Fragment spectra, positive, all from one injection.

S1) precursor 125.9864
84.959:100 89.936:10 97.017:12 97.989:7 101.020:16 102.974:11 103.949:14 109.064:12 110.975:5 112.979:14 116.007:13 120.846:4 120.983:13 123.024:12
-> Likely inorganic or metal-containing ion. Estimated probability 0.65. tR 2.4 min.

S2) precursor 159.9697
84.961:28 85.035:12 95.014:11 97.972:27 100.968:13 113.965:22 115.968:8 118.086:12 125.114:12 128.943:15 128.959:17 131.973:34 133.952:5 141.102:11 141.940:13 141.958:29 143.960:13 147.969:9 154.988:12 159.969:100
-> Likely inorganic or metal-containing ion. Estimated probability 0.65. tR 2.4 min.

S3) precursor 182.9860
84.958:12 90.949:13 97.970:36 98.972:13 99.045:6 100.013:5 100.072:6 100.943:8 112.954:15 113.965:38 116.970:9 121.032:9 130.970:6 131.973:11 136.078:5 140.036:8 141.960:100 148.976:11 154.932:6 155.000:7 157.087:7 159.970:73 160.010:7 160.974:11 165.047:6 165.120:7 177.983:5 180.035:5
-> Likely inorganic or metal-containing ion. Estimated probability 0.65. tR 2.4 min.

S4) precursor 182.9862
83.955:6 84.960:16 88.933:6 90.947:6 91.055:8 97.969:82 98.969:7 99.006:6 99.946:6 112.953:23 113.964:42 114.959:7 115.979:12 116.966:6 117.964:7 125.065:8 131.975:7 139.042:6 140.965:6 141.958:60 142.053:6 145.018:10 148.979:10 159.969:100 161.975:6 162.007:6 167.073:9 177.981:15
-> Likely inorganic or metal-containing ion. Estimated probability 0.80. tR 2.4 min.

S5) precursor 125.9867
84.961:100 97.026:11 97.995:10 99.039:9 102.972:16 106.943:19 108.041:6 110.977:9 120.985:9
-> Likely calcium adduct ion: CaC3H4NO2+. Estimated probability 0.65. tR 2.4 min.

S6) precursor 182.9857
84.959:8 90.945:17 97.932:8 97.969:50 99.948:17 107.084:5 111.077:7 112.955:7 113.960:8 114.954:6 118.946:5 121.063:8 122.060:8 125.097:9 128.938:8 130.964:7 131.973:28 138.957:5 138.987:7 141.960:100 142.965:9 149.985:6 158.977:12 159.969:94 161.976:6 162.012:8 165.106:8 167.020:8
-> Likely inorganic or metal-containing ion. Estimated probability 0.80. tR 2.4 min.

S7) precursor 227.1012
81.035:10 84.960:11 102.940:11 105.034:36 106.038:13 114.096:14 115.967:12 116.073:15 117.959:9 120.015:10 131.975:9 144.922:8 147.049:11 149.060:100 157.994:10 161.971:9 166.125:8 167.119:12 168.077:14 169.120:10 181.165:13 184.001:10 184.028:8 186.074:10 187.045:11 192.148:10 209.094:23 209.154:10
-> By mass alone: 168.077 C7H10N3O2+. No formula scored well. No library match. tR 2.4 min.

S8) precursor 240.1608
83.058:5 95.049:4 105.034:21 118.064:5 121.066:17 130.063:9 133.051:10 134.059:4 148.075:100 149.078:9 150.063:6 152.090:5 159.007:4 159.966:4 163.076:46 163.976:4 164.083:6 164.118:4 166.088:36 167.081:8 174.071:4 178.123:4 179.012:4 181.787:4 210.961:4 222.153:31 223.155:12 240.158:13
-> Best ion formula, uncertain: C13H22NO3+. Much of the strong signal is not assigned to this ion. tR 2.4 min.

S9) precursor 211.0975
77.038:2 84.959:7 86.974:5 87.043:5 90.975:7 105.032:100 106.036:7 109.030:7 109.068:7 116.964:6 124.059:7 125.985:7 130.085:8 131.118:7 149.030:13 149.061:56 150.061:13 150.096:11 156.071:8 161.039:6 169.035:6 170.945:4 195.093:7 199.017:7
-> The ion is C11H15O4+. This scan alone may not settle the call. tR 2.5 min.

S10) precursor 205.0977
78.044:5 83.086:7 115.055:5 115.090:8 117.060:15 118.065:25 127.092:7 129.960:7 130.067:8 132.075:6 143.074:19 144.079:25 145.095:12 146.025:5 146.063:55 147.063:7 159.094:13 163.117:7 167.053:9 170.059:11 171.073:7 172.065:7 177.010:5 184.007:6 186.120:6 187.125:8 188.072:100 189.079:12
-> Likely Tryptophan, NC(Cc1c[nH]c2ccccc12)C(=O)O (C11H12N2O2, [M+H]+). Likely class: Indoles and derivatives. Estimated probability 0.85. tR 2.5 min.
Assigned peaks: 189.079 C11H11NO2+• | 188.072 C11H10NO2+ (NH3 lost) | 170.059 C11H8NO+ (H2O + NH3 lost) | 118.065 C8H8N+ from *c1c[nH]c2ccccc12 | 115.055 C9H7+ (C2H6N2O2 lost)
Structure candidates for C11H12N2O2 [M+H]+, most likely first: Tryptophan, NC(Cc1c[nH]c2ccccc12)C(=O)O 0.85 | not listed 0.15

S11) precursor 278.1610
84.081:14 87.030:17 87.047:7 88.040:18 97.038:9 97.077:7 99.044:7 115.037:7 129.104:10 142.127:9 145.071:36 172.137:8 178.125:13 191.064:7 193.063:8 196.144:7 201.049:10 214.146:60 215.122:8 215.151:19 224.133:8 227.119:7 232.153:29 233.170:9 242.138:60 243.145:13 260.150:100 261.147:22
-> The ion is C12H24NO6+. tR 2.5 min.

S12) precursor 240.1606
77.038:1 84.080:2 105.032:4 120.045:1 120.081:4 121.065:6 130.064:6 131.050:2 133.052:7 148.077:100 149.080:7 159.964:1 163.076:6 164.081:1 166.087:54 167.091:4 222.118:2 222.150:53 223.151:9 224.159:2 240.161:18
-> The ion is C13H22NO3+. This scan alone may not settle the call. tR 2.5 min.

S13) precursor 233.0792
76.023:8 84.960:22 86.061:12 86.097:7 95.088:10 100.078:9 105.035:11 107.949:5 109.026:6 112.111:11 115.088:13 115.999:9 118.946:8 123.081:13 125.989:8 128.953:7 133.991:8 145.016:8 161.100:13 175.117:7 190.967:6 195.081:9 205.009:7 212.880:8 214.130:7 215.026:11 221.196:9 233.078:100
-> By mass alone: 123.081 C8H11O+, 86.097 C5H12N+, 86.061 C4H8NO+. No formula scored well. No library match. tR 2.5 min.

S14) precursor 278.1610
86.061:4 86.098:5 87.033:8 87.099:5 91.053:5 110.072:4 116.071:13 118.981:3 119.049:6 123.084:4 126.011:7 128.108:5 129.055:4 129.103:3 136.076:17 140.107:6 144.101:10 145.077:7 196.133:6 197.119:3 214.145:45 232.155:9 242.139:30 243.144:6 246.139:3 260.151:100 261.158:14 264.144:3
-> Ion C12H24NO6+, likely [M+H]+ of C12H23NO6; structure open. Estimated probability 0.95. tR 2.5 min.
Assigned peaks: 242.139 C12H20NO4+ (2 H2O lost) | 232.155 C11H22NO4+ (CH2O2 lost) | 214.145 C11H20NO3+ (CH2O2 + H2O lost) | 196.133 C11H18NO2+ (CH6O4 lost) | 144.101 C7H14NO2+ | 140.107 C8H14NO+ | 136.076 C8H10NO+ | 128.108 C7H14NO+ | 119.049 C8H7O+ | 116.071 C5H10NO2+ | 86.061 C4H8NO+

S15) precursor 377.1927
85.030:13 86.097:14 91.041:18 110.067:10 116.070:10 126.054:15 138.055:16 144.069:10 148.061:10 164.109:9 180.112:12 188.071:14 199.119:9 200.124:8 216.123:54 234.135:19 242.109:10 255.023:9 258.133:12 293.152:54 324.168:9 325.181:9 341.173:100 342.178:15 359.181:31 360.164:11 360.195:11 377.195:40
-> Best ion formula, uncertain: C16H29N2O8+. Estimated probability 0.57. tR 2.5 min.
Assigned peaks: 377.195 precursor | 341.173 C16H25N2O6+ (2 H2O lost) | 234.135 C10H20NO5+ | 216.123 C10H18NO4+ | 188.071 C11H10NO2+ | 148.061 C5H10NO4+ | 138.055 C7H8NO2+ | 116.070 C5H10NO2+ | 86.097 C5H12N+ | 85.030 C4H5O2+

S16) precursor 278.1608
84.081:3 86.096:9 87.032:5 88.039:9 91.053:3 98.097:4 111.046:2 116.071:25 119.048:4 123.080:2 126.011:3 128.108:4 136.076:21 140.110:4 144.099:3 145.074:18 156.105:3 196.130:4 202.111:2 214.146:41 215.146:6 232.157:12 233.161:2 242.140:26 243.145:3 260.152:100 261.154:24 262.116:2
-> The ion is C12H24NO6+. This scan alone may not settle the call. tR 2.5 min.

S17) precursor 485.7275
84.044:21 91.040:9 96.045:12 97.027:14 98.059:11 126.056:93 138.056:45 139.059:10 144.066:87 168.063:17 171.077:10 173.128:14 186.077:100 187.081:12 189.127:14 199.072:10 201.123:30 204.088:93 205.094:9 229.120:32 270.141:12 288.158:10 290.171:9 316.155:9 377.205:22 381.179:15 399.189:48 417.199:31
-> By mass alone: 171.077 C7H11N2O3+, 144.066 C6H10NO3+, 138.056 C7H8NO2+, 126.056 C6H8NO2+, 96.045 C5H6NO+, 84.044 C4H6NO+. No formula scored well. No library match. tR 2.5 min.

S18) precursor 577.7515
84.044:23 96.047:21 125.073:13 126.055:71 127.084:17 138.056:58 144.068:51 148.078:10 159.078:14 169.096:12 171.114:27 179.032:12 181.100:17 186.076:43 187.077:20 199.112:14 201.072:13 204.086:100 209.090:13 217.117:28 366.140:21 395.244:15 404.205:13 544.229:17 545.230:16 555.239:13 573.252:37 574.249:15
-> By mass alone: 126.055 C6H8NO2+. No formula scored well. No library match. tR 2.5 min.

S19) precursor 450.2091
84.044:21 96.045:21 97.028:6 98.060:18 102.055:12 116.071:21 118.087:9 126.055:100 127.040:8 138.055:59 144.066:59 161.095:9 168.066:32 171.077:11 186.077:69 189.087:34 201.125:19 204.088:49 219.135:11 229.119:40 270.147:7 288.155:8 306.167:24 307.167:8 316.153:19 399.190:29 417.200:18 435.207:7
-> By mass alone: 171.077 C7H11N2O3+, 168.066 C8H10NO3+, 144.066 C6H10NO3+, 138.055 C7H8NO2+, 127.040 C6H7O3+, 126.055 C6H8NO2+, 118.087 C5H12NO2+, 116.071 C5H10NO2+, 102.055 C4H8NO2+, 98.060 C5H8NO+, 96.045 C5H6NO+, 84.044 C4H6NO+. No formula scored well. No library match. tR 2.6 min.

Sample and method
Species: Homo sapiens
Acquired on: maXis
Material: stool
Clinical group: rotavirus vaccine non-responder
Recent antibiotic use: <1 week
Extract: ethanol extraction
Study: CMI - UVA Fecal Metabolomics 10.11.2018
